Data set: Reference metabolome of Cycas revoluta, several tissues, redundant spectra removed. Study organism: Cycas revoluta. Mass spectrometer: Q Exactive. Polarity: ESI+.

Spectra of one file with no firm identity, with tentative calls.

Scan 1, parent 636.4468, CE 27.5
291.1950/100% C18H27O3+
81.0704/82% C6H9+
79.0548/65% C6H7+
119.0856/55% C9H11+
55.0550/51% C4H7+
67.0549/50% C5H7+
91.0546/49% C7H7+
105.0702/48% C8H9+
93.0703/39% C7H9+
107.0859/31% C8H11+
145.1011/29% C11H13+
97.1015/28% C7H13+
83.0861/28% C6H11+
273.1844/27% C18H25O2+
117.0701/27% C9H9+
95.0496/27% C6H7O+
69.0704/26% C5H9+
131.0854/25% C10H11+
121.1012/23% C9H13+
149.0963/20% C10H13O+
95.0860/19% C7H11+
147.0802/19% C10H11O+
125.0959/18% C8H13O+
133.1009/18% C10H13+
275.2004/16% C18H27O2+
135.0802/16% C9H11O+
107.0493/15% C7H7O+
163.1115/14% C11H15O+
Interpretation: Ion C36H62NO8+, likely [M+NH4]+ of C36H58O8; structure open. Confidence 0.77.

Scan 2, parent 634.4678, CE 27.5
81.0704/100% C6H9+
67.0550/64% C5H7+
79.0548/56% C6H7+
335.2577/55% C21H35O3+
95.0859/54% C7H11+
93.0703/52% C7H9+
91.0547/33% C7H7+
599.4294/28% C37H59O6+
69.0706/28% C5H9+
339.2161/27% C19H31O5+
55.0551/27% C4H7+
105.0702/26% C8H9+
109.0651/24% C7H9O+
107.0858/22% C8H11+
119.0855/22% C9H11+
581.4188/21% C37H57O5+
121.1014/21% C9H13+
321.2052/16% C19H29O4+
109.1015/15% C8H13+
131.0857/15% C10H11+
57.0344/13% C3H5O+
83.0862/13% C6H11+
247.1685/13% C16H23O2+
137.0962/13% C9H13O+
95.0496/12% C6H7O+
149.0962/12% C10H13O+
133.1010/10% C10H13+
145.1014/10% C11H13+
Interpretation: Ion C37H64NO7+, likely [M+NH4]+ of C37H60O7; structure open. Confidence 0.73.

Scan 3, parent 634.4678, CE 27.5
67.0550/100% C5H7+
307.2260/95% C19H31O3+
79.0548/83% C6H7+
93.0702/83% C7H9+
81.0704/78% C6H9+
95.0495/69% C6H7O+
55.0550/66% C4H7+
599.4309/64% C37H59O6+
91.0546/51% C7H7+
95.0859/48% C7H11+
105.0702/47% C8H9+
83.0860/36% C6H11+
107.0858/33% C8H11+
69.0705/31% C5H9+
121.1010/29% C9H13+
149.0960/27% C10H13O+
109.1013/25% C8H13+
119.0857/25% C9H11+
293.2103/24% C18H29O3+
163.1116/24% C11H15O+
145.1012/24% C11H13+
275.2005/22% C18H27O2+
133.1010/20% C10H13+
223.1336/19% C13H19O3+
131.0856/19% C10H11+
135.1169/19% C10H15+
367.2465/18%
117.0699/15% C9H9+
Interpretation: Ion C37H64NO7+, likely [M+NH4]+ of C37H60O7; structure open. Confidence 0.74.

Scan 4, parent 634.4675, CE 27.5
275.2006/100% C18H27O2+
81.0706/91% C6H9+
105.0704/52% C8H9+
293.2106/51% C18H29O3+
67.0549/46% C5H7+
95.0494/41% C6H7O+
93.0703/37% C7H9+
55.0548/26% C4H7+
95.0859/26% C7H11+
91.0547/25% C7H7+
79.0547/24% C6H7+
135.0252/24%
69.0707/24% C5H9+
119.0856/24% C9H11+
316.3231/23%
107.0860/22% C8H11+
121.1013/22% C9H13+
83.0861/20% C6H11+
Interpretation: Best ion formula, uncertain: C37H64NO7+. Confidence 0.64.

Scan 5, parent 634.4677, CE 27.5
93.0702/100% C7H9+
81.0704/89% C6H9+
55.0551/79% C4H7+
79.0548/79% C6H7+
67.0549/76% C5H7+
83.0860/75% C6H11+
91.0546/74% C7H7+
107.0858/74% C8H11+
335.2576/65% C21H35O3+
95.0858/53% C7H11+
599.4302/47% C37H59O6+
69.0705/40% C5H9+
105.0702/39% C8H9+
117.0701/36% C9H9+
149.0959/35% C10H13O+
121.1010/34% C9H13+
119.0855/32% C9H11+
131.0854/32% C10H11+
219.1738/29% C15H23O+
95.0494/27% C6H7O+
247.1688/27% C16H23O2+
109.1015/26% C8H13+
133.1010/26% C10H13+
339.2159/23% C19H31O5+
135.0802/21% C9H11O+
145.1011/20% C11H13+
201.1633/18% C15H21+
57.0343/16% C3H5O+
Interpretation: Ion C37H64NO7+, likely [M+NH4]+ of C37H60O7; structure open. Confidence 0.74.

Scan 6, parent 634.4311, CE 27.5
291.1949/100% C18H27O3+
81.0704/82% C6H9+
79.0547/65% C6H7+
91.0546/52% C7H7+
67.0549/50% C5H7+
93.0703/48% C7H9+
105.0701/44% C8H9+
273.1844/43% C18H25O2+
55.0551/42% C4H7+
119.0856/40% C9H11+
107.0858/35% C8H11+
95.0495/32% C6H7O+
133.1012/31% C10H13+
117.0700/29% C9H9+
95.0859/28% C7H11+
145.1011/25% C11H13+
131.0856/22% C10H11+
147.0805/21% C10H11O+
121.1011/20% C9H13+
97.1015/20% C7H13+
107.0495/20% C7H7O+
109.1014/20% C8H13+
121.0649/19% C8H9O+
55.0186/18% C3H3O+
163.1116/18% C11H15O+
83.0861/17% C6H11+
69.0707/17% C5H9+
109.0652/17% C7H9O+
Interpretation: Ion C36H60NO8+, likely [M+NH4]+ of C36H56O8; structure open. Confidence 0.86.

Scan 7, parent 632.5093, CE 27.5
81.0704/100% C6H9+
95.0858/95% C7H11+
597.4714/83% C35H65O7+
67.0549/70% C5H7+
69.0705/63% C5H9+
93.0702/58% C7H9+
251.2002/57% C16H27O2+
109.1014/52% C8H13+
55.0550/45% C4H7+
121.1012/43% C9H13+
83.0860/40% C6H11+
107.0858/34% C8H11+
79.0547/32% C6H7+
269.2110/27% C16H29O3+
523.4345/25% C32H59O5+
505.4242/24% C32H57O4+
97.1015/20% C7H13+
233.1900/20% C16H25O+
133.1011/18% C10H13+
91.0546/18% C7H7+
97.0652/17% C6H9O+
135.1168/17% C10H15+
487.4171/15%
105.0703/14% C8H9+
119.0854/13% C9H11+
123.1169/13% C9H15+
579.4601/13% C35H63O6+
145.1012/12% C11H13+
Interpretation: Best ion formula, uncertain: C35H70NO8+.

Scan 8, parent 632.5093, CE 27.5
95.0858/100% C7H11+
81.0704/94% C6H9+
135.0439/88% C8H7O2+
597.4712/75% C35H65O7+
67.0549/64% C5H7+
69.0705/63% C5H9+
93.0703/59% C7H9+
55.0550/54% C4H7+
83.0860/52% C6H11+
251.2000/46% C16H27O2+
109.1014/46% C8H13+
121.1013/42% C9H13+
79.0547/36% C6H7+
107.0857/35% C8H11+
269.2102/28% C16H29O3+
135.1166/22% C10H15+
97.1014/20% C7H13+
505.4239/20% C32H57O4+
523.4332/17%
579.4604/16% C35H63O6+
57.0707/16% C4H9+
91.0546/16% C7H7+
343.2481/16% C19H35O5+
97.0651/15% C6H9O+
133.1010/14% C10H13+
233.1895/14% C16H25O+
105.0702/13% C8H9+
123.1170/12% C9H15+
Interpretation: Best ion formula, uncertain: C35H70NO8+.

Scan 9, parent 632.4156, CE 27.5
135.0439/100% C8H7O2+
Interpretation: Best ion formula, uncertain: C36H58NO8+. Confidence 0.77.

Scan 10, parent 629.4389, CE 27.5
629.4380/100% C36H62NaO7+ precursor
81.0705/4% C6H9+
67.0549/4% C5H7+
335.2200/3% C18H32NaO4+
79.0548/2% C6H7+
93.0704/2% C7H9+
55.0551/2% C4H7+
95.0860/2% C7H11+
317.2073/2%
109.1017/1% C8H13+
69.0707/1% C5H9+
89.0604/1%
105.0703/1% C8H9+
131.0850/1% C10H11+
147.1171/1% C11H15+
191.1435/1% C13H19O+
392.2702/1%
591.0033/1%
Interpretation: Best ion formula, uncertain: C36H62NaO7+. Confidence 0.51.

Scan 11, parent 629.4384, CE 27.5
629.4382/100% C36H62NaO7+ precursor
335.2204/7% C18H32NaO4+
81.0704/4% C6H9+
317.2098/4% C18H30NaO3+
89.0602/4%
95.0859/3% C7H11+
93.0702/1% C7H9+
69.0707/1% C5H9+
79.0549/1% C6H7+
107.0855/1% C8H11+
105.0704/1% C8H9+
55.0550/1% C4H7+
67.0549/1% C5H7+
95.0498/1% C6H7O+
83.0858/1% C6H11+
490.1207/1%
91.0553/1% C7H7+
458.4356/1%
Interpretation: Best ion formula, uncertain: C36H62NaO7+. Confidence 0.51.

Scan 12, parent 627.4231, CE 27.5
627.4221/100% C36H60NaO7+ precursor
333.2046/2% C18H30NaO4+
317.2084/2% C18H30NaO3+
335.2195/1% C18H32NaO4+
315.1934/1% C18H28NaO3+
79.0548/1% C6H7+
81.0704/1% C6H9+
93.0704/1% C7H9+
67.0551/1% C5H7+
95.0865/1% C7H11+
317.3771/1%
609.4384/1%
614.2090/1%
Interpretation: Best ion formula, uncertain: C36H60NaO7+. Confidence 0.81.

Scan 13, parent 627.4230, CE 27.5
627.4227/100% C36H60NaO7+ precursor
333.2036/7% C18H30NaO4+
317.2092/2% C18H30NaO3+
67.0549/1% C5H7+
81.0704/1% C6H9+
93.0705/1% C7H9+
91.0548/1% C7H7+
55.0550/1% C4H7+
528.3197/1%
Interpretation: Best ion formula, uncertain: C36H60NaO7+. Confidence 0.76.

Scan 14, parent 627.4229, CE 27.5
627.4213/100% C36H60NaO7+ precursor
609.4089/21%
81.0703/13% C6H9+
79.0547/9% C6H7+
67.0549/7% C5H7+
95.0859/7% C7H11+
105.0704/6% C8H9+
93.0704/6% C7H9+
91.0546/3% C7H7+
107.0857/3% C8H11+
55.0550/3% C4H7+
92.0858/3%
109.1016/2% C8H13+
275.1993/2% C16H28NaO2+
119.0859/2% C9H11+
81.0339/2% C5H5O+
82.0160/2%
117.0705/2% C9H9+
121.1009/2% C9H13+
161.1324/2% C12H17+
512.7356/2%
69.0707/2% C5H9+
95.8656/2%
126.0980/2%
125.9474/1%
244.2272/1%
164.0321/1%
Interpretation: Best ion formula, uncertain: C36H60NaO7+. Confidence 0.61.

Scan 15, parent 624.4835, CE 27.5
295.2263/100% C18H31O3+
277.2157/77% C18H29O2+
165.1271/64% C11H17O+
85.1017/55% C6H13+
113.0962/43% C7H13O+
67.0549/40% C5H7+
81.0704/39% C6H9+
95.0859/34% C7H11+
91.0546/32% C7H7+
93.0702/31% C7H9+
57.0707/29% C4H9+
79.0548/28% C6H7+
105.0701/27% C8H9+
55.0551/27% C4H7+
95.0495/20% C6H7O+
107.0858/20% C8H11+
107.0494/19% C7H7O+
69.0706/16% C5H9+
119.0857/15% C9H11+
149.0961/14% C10H13O+
147.1167/14% C11H15+
81.0339/13% C5H5O+
83.0861/13% C6H11+
83.0497/12% C5H7O+
121.1012/12% C9H13+
131.0852/12% C10H11+
109.1014/11% C8H13+
133.1010/11% C10H13+
Interpretation: Ion C36H66NO7+, likely [M+NH4]+ of C36H62O7; structure open. Confidence 0.80.
Ranked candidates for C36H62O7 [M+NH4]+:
  CCCCCC1OC1CC1OC1CCCCCCCC(=O)OC(=O)CCCCCCCC1OC1CC1OC1CCCCC (in silico), p=0.08
  CCCCCC1OC1CC=CCCCCCCCC(=O)OOOC(=O)CCCCCCCC=CCC1OC1CCCCC (in silico), p=0.03
  not listed, p=0.89

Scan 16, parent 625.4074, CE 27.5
625.4063/100% C36H58NaO7+ precursor
333.2036/3% C18H30NaO4+
315.1937/2% C18H28NaO3+
79.0547/1% C6H7+
Interpretation: Best ion formula, uncertain: C36H58NaO7+. Confidence 0.81.

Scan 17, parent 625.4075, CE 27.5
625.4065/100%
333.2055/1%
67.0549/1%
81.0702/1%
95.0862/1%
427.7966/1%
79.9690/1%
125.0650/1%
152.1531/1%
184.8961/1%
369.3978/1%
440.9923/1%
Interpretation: Best ion formula, uncertain: C36H58NaO7+.

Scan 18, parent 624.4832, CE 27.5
295.2268/100% C18H31O3+
277.2157/59% C18H29O2+
165.1275/47% C11H17O+
85.1018/44% C6H13+
113.0963/37% C7H13O+
81.0705/27% C6H9+
91.0546/23% C7H7+
67.0550/21% C5H7+
95.0857/20% C7H11+
79.0548/19% C6H7+
57.0706/19% C4H9+
93.0701/17% C7H9+
69.0704/17% C5H9+
55.0550/13% C4H7+
107.0496/12% C7H7O+
105.0701/12% C8H9+
149.0961/12% C10H13O+
81.0339/11% C5H5O+
95.0494/11% C6H7O+
83.0496/9% C5H7O+
107.0857/6% C8H11+
83.0860/6% C6H11+
121.1012/5% C9H13+
147.1172/5% C11H15+
109.1013/4%
145.1003/4%
119.0861/4%
123.1169/4%
Interpretation: Ion C36H66NO7+, likely [M+NH4]+ of C36H62O7; structure open. Confidence 0.79.
Ranked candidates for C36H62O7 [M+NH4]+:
  CCCCCC1OC1CC1OC1CCCCCCCC(=O)OC(=O)CCCCCCCC1OC1CC1OC1CCCCC (in silico), p=0.08
  CCCCCC1OC1CC=CCCCCCCCC(=O)OOOC(=O)CCCCCCCC=CCC1OC1CCCCC (in silico), p=0.03
  not listed, p=0.89

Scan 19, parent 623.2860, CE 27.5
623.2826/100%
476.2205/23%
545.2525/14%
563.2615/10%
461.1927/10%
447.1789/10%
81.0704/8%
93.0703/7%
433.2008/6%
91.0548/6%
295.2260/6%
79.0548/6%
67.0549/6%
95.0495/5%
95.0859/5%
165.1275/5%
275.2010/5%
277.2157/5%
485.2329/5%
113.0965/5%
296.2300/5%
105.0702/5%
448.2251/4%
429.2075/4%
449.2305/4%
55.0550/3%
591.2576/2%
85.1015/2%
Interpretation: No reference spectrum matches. No confident formula. Small ions: 165.1275 C11H17O+, 113.0965 C7H13O+, 105.0702 C8H9+, 95.0859 C7H11+, 95.0495 C6H7O+, 93.0703 C7H9+, 91.0548 C7H7+, 85.1015 C6H13+, 81.0704 C6H9+, 79.0548 C6H7+, 67.0549 C5H7+.
